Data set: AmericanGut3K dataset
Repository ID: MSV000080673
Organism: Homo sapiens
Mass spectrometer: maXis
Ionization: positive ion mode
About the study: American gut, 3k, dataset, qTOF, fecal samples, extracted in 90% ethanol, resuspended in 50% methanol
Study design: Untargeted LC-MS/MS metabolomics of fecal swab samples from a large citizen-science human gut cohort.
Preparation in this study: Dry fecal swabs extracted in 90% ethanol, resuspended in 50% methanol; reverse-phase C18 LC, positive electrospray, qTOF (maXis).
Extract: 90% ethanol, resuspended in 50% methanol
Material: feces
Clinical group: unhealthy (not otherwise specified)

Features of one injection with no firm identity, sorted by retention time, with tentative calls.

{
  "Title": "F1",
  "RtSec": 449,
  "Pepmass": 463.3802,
  "msms": {"427.3578": [100, "C29H47O2+ loss of 2 H2O"], "428.3601": 37, "165.0932": 32, "177.0945": 10, "191.1045": 9, "149.0950": 7, "427.3090": 7, "275.1982": 6, "166.0979": 5, "205.1219": [5, "C13H17O2+"], "189.0901": 5, "231.1389": [4, "C15H19O2+"], "239.2489": 4, "229.1826": 4, "445.3643": 3, "239.1471": 3, "289.0697": 3, "84.0900": 3, "131.0914": 3, "368.7838": 3, "313.2274": 3, "203.1486": 3, "461.3511": 3, "139.0663": 3, "169.9644": 3, "177.1625": 3, "399.3262": 3, "445.3955": 3}
}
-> Ion formula C29H51O4+; adduct and structure open. A better scan would help confirm this. (p = 0.94)

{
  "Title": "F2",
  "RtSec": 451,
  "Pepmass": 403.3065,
  "msms": {"283.2633": [100, "C18H35O2+ loss of C4H8O4"], "284.2640": 15, "166.0823": 10, "401.4040": 4, "263.2060": 3, "99.1172": 3, "103.0785": 3, "123.0429": 3, "120.0755": 3, "263.2504": 3, "85.1041": 2, "121.1019": 2, "182.1540": 2, "348.2995": 2, "152.0563": 2, "343.2801": 2, "285.2770": 2, "365.2826": 2}
}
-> C22H43O6+; most likely C22H42O6 as [M+H]+. No structure assigned. A better scan would help confirm this. (p = 0.71).
Structure candidates, most likely first: Span 40, CCCCCCCCCCCCCCCC(=O)OCC(O)C1OCC(O)C1O as [M+H]+ 0.16; 2-[2-(2-hexadecanoyloxyethoxy)ethoxy]acetic acid, CCCCCCCCCCCCCCCC(=O)OCCOCCOCC(=O)O as [M+H]+ 0.06; 2,3,4,5,6-pentahydroxyhexyl hexadecanoate, CCCCCCCCCCCCCCCC(=O)OCC(O)C(O)C(O)C(O)CO as [M+H-H2O]+ 0.04; other 0.74

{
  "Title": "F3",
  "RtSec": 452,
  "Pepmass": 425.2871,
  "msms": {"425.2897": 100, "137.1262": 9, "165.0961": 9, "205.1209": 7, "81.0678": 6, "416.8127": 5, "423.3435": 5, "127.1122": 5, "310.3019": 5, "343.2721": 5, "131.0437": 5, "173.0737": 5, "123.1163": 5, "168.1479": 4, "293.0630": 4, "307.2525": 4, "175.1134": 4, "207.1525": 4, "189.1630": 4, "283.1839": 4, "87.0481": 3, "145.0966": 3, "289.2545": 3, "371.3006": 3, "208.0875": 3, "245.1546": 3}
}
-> Tentative composition C22H42NaO6+. A better scan would help confirm this.

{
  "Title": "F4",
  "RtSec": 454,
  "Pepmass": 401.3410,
  "msms": {"137.0593": [100, "C8H9O2+"], "177.0909": [22, "C11H13O2+"], "191.1077": [15, "C12H15O2+"], "283.2640": [14, "C18H35O2+ loss of C9H10"], "401.3398": [12, "C27H45O2+ precursor"], "138.0636": 9, "151.0729": 6, "207.1461": 5, "399.3311": 5, "311.2845": 4, "163.0760": [4, "C10H11O2+"], "125.1310": 4, "399.2644": 4, "156.1210": 3, "83.0878": 3, "95.0852": 3, "181.1774": 3, "189.1236": 3, "305.2425": 3, "141.1626": 2, "251.2700": 2, "193.1168": 2}
}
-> C27H45O2+; most likely C27H44O2 as [M+H]+. No structure assigned. A better scan would help confirm this. (p = 0.74).
Structure candidates for C27H44O2 [M+H]+, most likely first: CC(C)=CCCC(C)CCCC(C)CCCC1(C)CCc2cc(O)cc(C)c2O1 0.04; CC(=CCCC1(C)CCc2cc(O)cc(C)c2O1)CCCC(C)CCCC(C)C 0.03; CC(=CCCC(C)CCCC1(C)CCc2cc(O)cc(C)c2O1)CCCC(C)C 0.03; other 0.90

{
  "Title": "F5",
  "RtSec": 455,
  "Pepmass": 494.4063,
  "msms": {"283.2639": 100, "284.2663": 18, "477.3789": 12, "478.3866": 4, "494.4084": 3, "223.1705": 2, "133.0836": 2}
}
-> Ion formula C26H56NO7+; adduct and structure open. Much of the strong signal is not assigned to this ion.

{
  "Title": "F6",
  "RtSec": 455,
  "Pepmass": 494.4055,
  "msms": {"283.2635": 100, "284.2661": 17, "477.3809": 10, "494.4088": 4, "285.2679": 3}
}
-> Ion formula C26H56NO7+; adduct and structure open. Much of the strong signal is not assigned to this ion.

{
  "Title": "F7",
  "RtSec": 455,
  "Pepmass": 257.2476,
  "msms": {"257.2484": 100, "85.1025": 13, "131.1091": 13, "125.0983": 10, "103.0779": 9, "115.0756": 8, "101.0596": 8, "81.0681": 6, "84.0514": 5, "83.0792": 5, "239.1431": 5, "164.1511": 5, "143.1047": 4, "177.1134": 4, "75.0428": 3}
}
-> Tentative composition C16H33O2+.

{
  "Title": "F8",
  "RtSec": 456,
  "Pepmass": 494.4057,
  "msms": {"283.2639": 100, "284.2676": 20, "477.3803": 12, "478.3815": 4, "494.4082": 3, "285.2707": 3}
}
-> Ion formula C26H56NO7+; adduct and structure open. Much of the strong signal is not assigned to this ion.
